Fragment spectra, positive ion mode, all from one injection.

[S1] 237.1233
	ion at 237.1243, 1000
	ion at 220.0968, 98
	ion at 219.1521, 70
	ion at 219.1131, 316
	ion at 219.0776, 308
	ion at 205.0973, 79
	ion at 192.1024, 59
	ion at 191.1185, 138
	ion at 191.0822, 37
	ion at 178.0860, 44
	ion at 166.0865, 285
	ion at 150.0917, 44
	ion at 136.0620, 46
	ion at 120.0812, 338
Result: Losses from the precursor: NH3 to 220.0968, H2O to 219.1131, CH4O to 205.0973, CH2O2 to 191.1185. Main product ions: 219.1131 C12H15N2O2+, 120.0812 C8H10N+. [M+H]+ of C12H16N2O3; a weak lead is Ala-phe, CC(N)C(=O)NC(Cc1ccccc1)C(=O)O or something close to it. (p = 0.54). It comes off at 2.6 min.

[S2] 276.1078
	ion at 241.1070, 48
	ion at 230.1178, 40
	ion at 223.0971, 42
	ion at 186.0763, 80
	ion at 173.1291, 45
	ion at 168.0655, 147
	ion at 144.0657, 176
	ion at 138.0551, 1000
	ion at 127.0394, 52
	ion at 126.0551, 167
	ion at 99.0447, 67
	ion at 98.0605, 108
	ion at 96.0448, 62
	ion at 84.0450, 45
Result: Losses from the precursor: C5H8O4 to 144.0657. Fragments: 168.0655 C8H10NO3+, 144.0657 C6H10NO3+, 138.0551 C7H8NO2+, 126.0551 C6H8NO2+. Likely N-Acetylmuramic Acid, CC(=O)NC1C(O)OC(CO)C(O)C1OC(C)C(=O)O (C11H19NO8, [M+H-H2O]+). (p = 0.75). It comes off at 1.4 min.
Candidates, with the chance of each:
  N-Acetylmuramic Acid, CC(=O)NC1C(O)OC(CO)C(O)C1OC(C)C(=O)O as [M+H-H2O]+: 0.75
  CC(O)=NC1C2OCC(O2)C(O)C1OC(C)C(=O)O as [M+H]+: 0.13
  other: 0.12

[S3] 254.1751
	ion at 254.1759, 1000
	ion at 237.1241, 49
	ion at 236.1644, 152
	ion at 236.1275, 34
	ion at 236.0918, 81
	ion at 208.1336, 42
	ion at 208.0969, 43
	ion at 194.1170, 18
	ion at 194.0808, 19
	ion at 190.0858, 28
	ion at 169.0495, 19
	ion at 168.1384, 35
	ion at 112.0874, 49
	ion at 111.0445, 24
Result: Losses from the precursor: H2O to 236.1644, C2H6O to 208.1336. Fragment formulas: 236.1644 C14H22NO2+, 208.1336 C12H18NO2+. Ion formula C14H24NO3+; adduct and structure open. It comes off at 2.3 min.

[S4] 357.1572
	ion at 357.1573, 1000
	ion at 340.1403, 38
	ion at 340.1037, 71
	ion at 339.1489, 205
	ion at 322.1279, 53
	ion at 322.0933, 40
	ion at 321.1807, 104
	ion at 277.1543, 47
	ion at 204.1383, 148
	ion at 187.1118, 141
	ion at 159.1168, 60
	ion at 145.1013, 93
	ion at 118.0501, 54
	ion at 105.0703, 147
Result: Losses from the precursor: H2O to 339.1489, HCl to 321.1807. By mass alone: 118.0501 C4H8NO3+, 105.0703 C8H9+. It comes off at 2.6 min.

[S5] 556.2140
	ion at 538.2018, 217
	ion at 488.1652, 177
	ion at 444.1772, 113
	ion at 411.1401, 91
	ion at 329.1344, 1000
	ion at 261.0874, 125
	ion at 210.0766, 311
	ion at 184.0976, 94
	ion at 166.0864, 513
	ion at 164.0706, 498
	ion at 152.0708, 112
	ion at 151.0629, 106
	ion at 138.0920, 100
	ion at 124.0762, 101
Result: By mass alone: 152.0708 C8H10NO2+, 138.0920 C8H12NO+, 124.0762 C7H10NO+. It comes off at 1.4 min.

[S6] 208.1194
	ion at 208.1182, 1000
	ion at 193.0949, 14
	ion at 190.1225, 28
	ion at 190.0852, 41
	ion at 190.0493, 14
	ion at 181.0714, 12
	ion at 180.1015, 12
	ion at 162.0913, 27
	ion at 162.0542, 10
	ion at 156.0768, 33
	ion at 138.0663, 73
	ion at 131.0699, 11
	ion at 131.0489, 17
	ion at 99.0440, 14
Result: By mass alone: 138.0663 C6H8N3O+. It comes off at 1.7 min.

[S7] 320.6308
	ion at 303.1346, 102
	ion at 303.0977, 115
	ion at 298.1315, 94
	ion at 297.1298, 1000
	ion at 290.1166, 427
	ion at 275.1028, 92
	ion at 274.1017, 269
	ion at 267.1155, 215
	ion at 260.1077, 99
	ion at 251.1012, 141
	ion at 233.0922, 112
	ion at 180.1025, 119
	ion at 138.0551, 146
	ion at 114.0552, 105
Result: By mass alone: 114.0552 C5H8NO2+. It comes off at 1.5 min.

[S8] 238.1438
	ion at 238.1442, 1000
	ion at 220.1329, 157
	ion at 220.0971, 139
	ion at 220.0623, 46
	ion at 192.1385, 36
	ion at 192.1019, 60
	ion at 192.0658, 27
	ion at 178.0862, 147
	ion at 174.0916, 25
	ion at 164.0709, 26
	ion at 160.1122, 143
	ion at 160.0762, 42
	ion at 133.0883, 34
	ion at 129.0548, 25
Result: Losses from the precursor: H2O to 220.1329, CH2O2 to 192.1385, C2H6O to 192.1019. Ion C13H20NO3+, likely [M+H]+ of C13H19NO3; structure open. (p = 0.93). It comes off at 1.5 min.

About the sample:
Source given for the study: environmental samples
Acquired on: Q Exactive
Preparation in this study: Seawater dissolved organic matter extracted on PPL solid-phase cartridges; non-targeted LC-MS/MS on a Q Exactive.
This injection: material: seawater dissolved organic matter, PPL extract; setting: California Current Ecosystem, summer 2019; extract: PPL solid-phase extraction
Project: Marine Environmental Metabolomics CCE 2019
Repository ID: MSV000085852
